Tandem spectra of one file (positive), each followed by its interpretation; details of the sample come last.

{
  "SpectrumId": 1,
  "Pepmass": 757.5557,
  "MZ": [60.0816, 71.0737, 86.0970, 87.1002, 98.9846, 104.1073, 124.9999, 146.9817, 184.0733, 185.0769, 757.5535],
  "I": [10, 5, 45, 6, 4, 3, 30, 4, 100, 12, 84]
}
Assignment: Lipid PC 34:3 (C42H78NO8P, [M+H]+); chains and positions are not fixed. What was isolated is the M+1 isotope of that ion. RT 857 s.

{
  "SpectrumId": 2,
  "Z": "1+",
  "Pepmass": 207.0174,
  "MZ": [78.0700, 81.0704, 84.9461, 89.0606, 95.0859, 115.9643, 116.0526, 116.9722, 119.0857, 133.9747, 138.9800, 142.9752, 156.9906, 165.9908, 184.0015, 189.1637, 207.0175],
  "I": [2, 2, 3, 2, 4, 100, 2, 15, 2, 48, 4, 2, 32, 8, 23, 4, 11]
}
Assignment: Reads as inorganic or metal-containing ion. This scan alone may not settle the call. RT 858 s.

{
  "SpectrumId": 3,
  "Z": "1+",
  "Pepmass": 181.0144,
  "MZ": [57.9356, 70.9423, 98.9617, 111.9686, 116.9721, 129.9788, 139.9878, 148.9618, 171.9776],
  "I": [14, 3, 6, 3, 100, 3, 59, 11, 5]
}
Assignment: Reads as inorganic or metal-containing ion. RT 860 s.

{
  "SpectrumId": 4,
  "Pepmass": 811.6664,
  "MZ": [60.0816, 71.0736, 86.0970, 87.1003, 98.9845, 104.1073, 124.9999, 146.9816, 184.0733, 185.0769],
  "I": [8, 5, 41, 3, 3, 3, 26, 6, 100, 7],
  "label": ["C3H10N+", "", "C5H12N+", "", "", "", "C2H6O4P+", "", "C5H15NO4P+", ""]
}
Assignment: Likely the lipid SM 42:3;O2 (C47H91N2O6P, [M+H]+). RT 854 s.

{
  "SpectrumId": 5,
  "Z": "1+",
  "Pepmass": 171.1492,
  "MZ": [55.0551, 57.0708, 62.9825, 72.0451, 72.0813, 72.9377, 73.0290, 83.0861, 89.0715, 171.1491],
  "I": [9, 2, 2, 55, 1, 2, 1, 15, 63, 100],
  "label": ["C4H7+", "", "", "C3H6NO+ loss of C6H13N", "", "", "", "C6H11+ loss of C3H8N2O", "C3H9N2O+ loss of C6H10", "precursor"]
}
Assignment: Likely formula C9H18N2O ([M+H]+, ion C9H19N2O+). RT 856 s.
Candidates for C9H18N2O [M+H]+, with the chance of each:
3-Cyclohexyl-1,1-dimethylurea, CN(C)C(=O)NC1CCCCC1 (0.28)
other (0.72)

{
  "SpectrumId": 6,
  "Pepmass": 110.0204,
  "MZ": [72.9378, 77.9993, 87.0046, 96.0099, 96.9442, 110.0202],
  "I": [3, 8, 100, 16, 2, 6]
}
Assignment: Likely magnesium adduct ion: MgC2H4N3O+. RT 858 s.

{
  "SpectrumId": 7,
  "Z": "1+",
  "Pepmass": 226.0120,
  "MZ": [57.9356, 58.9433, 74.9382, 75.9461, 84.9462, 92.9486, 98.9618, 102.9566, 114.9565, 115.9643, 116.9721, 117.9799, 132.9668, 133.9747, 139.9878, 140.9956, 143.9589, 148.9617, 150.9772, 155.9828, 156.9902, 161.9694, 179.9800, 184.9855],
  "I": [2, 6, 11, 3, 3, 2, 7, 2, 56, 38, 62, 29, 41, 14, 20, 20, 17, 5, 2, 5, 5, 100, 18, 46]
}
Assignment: Reads as inorganic or metal-containing ion. RT 860 s.

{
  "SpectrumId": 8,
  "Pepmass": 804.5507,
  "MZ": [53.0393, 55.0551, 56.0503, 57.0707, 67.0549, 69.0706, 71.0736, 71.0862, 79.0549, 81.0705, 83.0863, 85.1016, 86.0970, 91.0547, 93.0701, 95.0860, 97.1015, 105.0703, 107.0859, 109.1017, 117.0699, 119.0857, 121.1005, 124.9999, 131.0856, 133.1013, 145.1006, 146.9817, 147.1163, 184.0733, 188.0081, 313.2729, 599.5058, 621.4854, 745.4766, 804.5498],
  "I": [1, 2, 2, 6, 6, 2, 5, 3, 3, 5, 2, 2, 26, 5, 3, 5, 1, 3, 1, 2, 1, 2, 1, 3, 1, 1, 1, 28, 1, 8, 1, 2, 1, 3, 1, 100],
  "label": ["", "C4H7+", "C3H6N+", "C4H9+", "C5H7+", "C5H9+", "", "C5H11+", "C6H7+", "C6H9+", "C6H11+", "C6H13+", "C5H12N+", "C7H7+", "C7H9+", "C7H11+", "", "C8H9+", "", "C8H13+", "", "C9H11+", "", "", "", "", "", "C2H5NaO4P+", "", "", "", "", "", "", "", "precursor"]
}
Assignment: Likely formula C44H80NO8P ([M+Na]+, ion C44H80NNaO8P+). RT 857 s.

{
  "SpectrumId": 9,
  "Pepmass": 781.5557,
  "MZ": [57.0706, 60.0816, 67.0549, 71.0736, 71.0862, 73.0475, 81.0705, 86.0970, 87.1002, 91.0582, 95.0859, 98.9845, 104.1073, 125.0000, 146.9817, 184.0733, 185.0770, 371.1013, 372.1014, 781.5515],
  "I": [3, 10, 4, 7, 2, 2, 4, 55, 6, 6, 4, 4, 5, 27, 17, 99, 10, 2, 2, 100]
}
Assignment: Best ion formula, uncertain: C42H80NNaO8P+. What was isolated is the M+1 isotope of that ion. RT 858 s.

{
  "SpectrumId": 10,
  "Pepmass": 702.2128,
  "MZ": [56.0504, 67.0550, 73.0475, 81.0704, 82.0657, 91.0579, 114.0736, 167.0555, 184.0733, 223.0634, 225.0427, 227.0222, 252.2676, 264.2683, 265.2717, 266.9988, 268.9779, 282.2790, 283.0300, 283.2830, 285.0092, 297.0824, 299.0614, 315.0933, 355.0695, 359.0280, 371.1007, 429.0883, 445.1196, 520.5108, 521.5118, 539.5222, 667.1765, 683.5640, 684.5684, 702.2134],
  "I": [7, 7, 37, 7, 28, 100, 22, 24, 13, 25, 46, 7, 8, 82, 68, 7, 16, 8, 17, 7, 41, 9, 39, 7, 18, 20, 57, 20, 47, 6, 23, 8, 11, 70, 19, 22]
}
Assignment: Reads as siloxane background ion. This scan alone may not settle the call. RT 855 s.

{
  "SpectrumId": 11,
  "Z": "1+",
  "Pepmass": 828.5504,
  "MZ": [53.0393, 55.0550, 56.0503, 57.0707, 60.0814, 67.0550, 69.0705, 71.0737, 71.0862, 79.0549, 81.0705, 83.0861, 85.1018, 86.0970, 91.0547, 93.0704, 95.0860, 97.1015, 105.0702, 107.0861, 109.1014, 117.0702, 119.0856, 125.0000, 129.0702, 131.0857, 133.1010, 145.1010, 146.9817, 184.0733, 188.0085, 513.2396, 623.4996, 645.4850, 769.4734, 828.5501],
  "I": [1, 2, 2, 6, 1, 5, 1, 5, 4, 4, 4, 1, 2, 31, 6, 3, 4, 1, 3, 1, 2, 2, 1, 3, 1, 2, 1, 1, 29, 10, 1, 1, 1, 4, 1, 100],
  "label": ["", "C4H7+", "C3H6N+", "C4H9+", "", "C5H7+", "C5H9+", "", "C5H11+", "C6H7+", "C6H9+", "C6H11+", "C6H13+", "C5H12N+", "C7H7+", "C7H9+", "C7H11+", "", "C8H9+", "", "C8H13+", "C9H9+", "C9H11+", "", "", "C10H11+", "", "", "C2H5NaO4P+", "", "", "", "", "C34H71NaO7P+", "", "precursor"]
}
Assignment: Likely formula C46H80NO8P ([M+Na]+, ion C46H80NNaO8P+). Likely class: Glycerophospholipids. RT 859 s.

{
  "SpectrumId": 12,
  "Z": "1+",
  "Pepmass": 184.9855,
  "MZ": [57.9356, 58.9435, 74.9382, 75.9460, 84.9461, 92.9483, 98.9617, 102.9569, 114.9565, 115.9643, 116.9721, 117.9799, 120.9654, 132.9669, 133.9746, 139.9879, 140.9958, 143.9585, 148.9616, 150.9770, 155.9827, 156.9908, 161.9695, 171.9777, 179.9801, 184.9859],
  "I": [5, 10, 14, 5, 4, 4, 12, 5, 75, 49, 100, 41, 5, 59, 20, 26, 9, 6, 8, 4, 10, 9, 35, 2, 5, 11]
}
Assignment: Reads as inorganic or metal-containing ion. RT 859 s.

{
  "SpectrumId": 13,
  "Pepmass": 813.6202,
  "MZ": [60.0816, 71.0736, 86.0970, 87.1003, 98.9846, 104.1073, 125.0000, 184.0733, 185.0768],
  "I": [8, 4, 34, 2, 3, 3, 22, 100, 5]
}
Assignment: Tentatively the lipid PC 38:3 (C46H86NO8P, [M+H]+). What was isolated is the M+1 isotope of that ion. RT 856 s.

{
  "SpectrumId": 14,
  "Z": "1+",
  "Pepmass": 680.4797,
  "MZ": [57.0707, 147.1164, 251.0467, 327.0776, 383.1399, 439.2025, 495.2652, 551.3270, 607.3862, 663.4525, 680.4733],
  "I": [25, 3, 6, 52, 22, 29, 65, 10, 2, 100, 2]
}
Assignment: Best ion formula, uncertain: C42H67NO4P+. RT 855 s.

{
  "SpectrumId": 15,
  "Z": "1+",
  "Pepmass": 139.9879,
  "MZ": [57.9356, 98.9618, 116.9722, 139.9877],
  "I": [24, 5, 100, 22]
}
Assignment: Reads as inorganic or metal-containing ion. RT 857 s.

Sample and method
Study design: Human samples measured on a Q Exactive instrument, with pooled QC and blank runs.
Sample metadata: run type: pooled QC; method: Q Exactive
Study: data grenoble-08-06-2020-blabla
